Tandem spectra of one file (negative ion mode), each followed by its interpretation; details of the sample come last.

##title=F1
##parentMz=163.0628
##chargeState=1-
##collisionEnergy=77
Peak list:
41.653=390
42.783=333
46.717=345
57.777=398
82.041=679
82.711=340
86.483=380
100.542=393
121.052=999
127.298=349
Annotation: Best ion formula, uncertain: C7H7N4O-. Much of the strong signal is not assigned to this ion. tR 0.3 min.

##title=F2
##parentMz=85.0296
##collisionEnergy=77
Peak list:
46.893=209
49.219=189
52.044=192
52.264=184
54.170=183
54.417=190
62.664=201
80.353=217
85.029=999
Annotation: Composition C4H5O2-; not identified further. This scan alone may not settle the call. Much of the strong signal is not assigned to this ion. tR 0.3 min.

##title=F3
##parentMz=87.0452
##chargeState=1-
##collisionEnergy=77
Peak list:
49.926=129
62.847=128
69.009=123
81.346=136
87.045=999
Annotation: Best ion formula, uncertain: C4H7O2-. This scan alone may not settle the call. tR 0.3 min.

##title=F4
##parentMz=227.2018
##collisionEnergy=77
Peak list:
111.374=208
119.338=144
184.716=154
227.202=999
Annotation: Best ion formula, uncertain: C14H27O2-. This scan alone may not settle the call. tR 0.3 min.

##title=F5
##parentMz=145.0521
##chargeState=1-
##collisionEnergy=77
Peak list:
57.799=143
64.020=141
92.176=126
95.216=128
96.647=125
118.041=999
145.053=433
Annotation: Ion C7H5N4-, likely [M-H]- of C7H6N4; structure open. Confidence 0.98. tR 0.3 min.
Annotated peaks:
145.053: C7H5N4- (precursor)
118.041: C6H4N3- loss of HCN
64.020: C4H2N- loss of C3H3N3

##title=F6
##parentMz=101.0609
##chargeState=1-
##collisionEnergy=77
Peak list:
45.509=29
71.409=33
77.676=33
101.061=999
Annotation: Composition C5H9O2-; not identified further. This scan alone may not settle the call. tR 0.3 min.

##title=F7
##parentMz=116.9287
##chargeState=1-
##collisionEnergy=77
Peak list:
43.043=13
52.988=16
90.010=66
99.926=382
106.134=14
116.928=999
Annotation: Reads as inorganic or metal-containing ion. Confidence 0.65. tR 0.3 min.

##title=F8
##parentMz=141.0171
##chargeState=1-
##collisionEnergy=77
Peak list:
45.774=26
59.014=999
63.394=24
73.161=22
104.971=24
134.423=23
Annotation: Reads as salt cluster ion (C4H6O4Na-). This scan alone may not settle the call. Confidence 0.95. tR 0.3 min.

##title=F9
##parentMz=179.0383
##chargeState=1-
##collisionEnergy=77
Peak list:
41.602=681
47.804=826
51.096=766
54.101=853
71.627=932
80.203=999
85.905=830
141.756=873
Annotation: Best ion formula, uncertain: C6H11O4S-. This scan alone may not settle the call. Much of the strong signal is not assigned to this ion. tR 0.3 min.

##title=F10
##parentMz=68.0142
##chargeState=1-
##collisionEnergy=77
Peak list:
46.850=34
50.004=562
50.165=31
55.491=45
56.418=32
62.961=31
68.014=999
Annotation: Ion C3H2NO-, likely [M-H]- of C3H3NO; structure open. Confidence 0.90. tR 0.3 min.
Annotated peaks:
68.014: C3H2NO- (precursor)
50.004: C3N- loss of H2O

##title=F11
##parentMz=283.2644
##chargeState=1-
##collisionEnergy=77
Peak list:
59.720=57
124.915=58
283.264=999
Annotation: Best ion formula, uncertain: C18H35O2-. This scan alone may not settle the call. tR 0.3 min.

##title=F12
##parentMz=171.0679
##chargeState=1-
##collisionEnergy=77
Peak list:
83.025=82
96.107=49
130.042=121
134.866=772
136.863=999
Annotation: Composition C9H7N4-; not identified further. This scan alone may not settle the call. Much of the strong signal is not assigned to this ion. The spectrum may be mixed. tR 0.3 min.

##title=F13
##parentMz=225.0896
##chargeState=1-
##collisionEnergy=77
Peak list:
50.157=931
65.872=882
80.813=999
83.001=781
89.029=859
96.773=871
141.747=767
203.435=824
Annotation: Composition C11H9N6-; not identified further. This scan alone may not settle the call. Much of the strong signal is not assigned to this ion. tR 0.3 min.

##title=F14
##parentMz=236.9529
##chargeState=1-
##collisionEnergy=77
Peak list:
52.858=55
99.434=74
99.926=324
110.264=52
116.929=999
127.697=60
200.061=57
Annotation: Reads as inorganic or metal-containing ion. This scan alone may not settle the call. Confidence 0.78. tR 0.3 min.

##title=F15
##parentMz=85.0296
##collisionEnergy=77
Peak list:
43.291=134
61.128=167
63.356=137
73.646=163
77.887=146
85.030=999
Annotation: Composition C4H5O2-; not identified further. This scan alone may not settle the call. tR 0.3 min.

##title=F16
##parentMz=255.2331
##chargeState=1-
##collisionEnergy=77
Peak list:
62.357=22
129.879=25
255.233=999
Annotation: Composition C16H31O2-; not identified further. This scan alone may not settle the call. tR 0.3 min.

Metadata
Species: Escherichia coli
MS platform: Thermo Orbitrap Exploris 240
Treatment: untreated growth control
Material: bacterial cell pellet
Strain: clinical isolate
Time: 2 h
Sample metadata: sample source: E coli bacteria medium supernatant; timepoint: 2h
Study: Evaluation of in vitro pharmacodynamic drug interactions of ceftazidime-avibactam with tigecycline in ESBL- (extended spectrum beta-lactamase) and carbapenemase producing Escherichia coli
